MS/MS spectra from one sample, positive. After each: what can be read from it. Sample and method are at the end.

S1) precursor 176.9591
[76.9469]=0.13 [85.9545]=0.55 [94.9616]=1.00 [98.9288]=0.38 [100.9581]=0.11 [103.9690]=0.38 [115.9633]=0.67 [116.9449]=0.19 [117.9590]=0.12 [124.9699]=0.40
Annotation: Reads as inorganic or metal-containing ion. Confidence 0.80. Eluted at 65 s.

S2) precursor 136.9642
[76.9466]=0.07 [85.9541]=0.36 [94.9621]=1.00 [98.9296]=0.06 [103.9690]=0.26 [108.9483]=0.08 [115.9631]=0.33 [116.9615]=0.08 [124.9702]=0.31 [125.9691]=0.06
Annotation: Reads as inorganic or metal-containing ion. Confidence 0.80. Eluted at 83 s.

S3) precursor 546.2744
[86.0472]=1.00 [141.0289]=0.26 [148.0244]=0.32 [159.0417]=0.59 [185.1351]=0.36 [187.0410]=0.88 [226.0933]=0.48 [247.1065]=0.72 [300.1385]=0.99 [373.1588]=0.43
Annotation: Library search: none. No formula scored well. Eluted at 133 s.

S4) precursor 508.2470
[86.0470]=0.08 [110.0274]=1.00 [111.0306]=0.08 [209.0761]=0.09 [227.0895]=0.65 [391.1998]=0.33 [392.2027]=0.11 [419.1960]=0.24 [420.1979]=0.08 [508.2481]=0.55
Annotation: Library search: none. Ranked ion formulas (unconfirmed): C23H39N3NaO6S+ (97% of fragment height). Eluted at 135 s.

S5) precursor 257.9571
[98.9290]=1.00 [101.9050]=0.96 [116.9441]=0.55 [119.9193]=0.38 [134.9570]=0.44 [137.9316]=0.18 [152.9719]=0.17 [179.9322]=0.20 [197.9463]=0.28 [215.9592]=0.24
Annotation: Reads as inorganic or metal-containing ion. Confidence 0.80. Eluted at 210 s.

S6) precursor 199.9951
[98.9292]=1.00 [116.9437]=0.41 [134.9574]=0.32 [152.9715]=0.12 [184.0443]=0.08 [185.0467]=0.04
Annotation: Reads as inorganic or metal-containing ion. Confidence 0.80. Eluted at 243 s.

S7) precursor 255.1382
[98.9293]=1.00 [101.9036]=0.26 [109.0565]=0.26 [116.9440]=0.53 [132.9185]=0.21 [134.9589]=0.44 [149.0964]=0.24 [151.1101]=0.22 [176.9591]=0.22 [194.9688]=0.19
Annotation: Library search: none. No formula scored well. Eluted at 244 s.

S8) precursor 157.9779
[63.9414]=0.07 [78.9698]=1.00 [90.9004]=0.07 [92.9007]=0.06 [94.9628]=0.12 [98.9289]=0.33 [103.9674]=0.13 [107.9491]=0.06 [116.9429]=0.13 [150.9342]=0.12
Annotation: Reads as inorganic or metal-containing ion. Confidence 0.80. Eluted at 252 s.

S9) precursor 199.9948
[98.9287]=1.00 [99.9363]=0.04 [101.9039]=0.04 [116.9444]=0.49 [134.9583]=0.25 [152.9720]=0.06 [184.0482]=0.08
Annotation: Reads as inorganic or metal-containing ion. Confidence 0.80. Eluted at 271 s.

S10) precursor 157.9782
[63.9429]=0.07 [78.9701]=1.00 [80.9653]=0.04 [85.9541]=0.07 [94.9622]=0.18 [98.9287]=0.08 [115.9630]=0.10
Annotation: Reads as inorganic or metal-containing ion. Confidence 0.80. Eluted at 293 s.

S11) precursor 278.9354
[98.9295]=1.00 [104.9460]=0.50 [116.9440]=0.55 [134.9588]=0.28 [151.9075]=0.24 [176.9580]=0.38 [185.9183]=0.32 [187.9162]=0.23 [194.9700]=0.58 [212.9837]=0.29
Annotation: Reads as inorganic or metal-containing ion. Confidence 0.80. Eluted at 573 s.

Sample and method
Sample origin: Bacteroides thetaiotaomicron
Instrument: impact HD
This injection: time: 48 h; setting: anaerobic; strain: VPI-5482; treatment: chemical mixture; medium: diluted BHI; extract: 50% methanol-water
Data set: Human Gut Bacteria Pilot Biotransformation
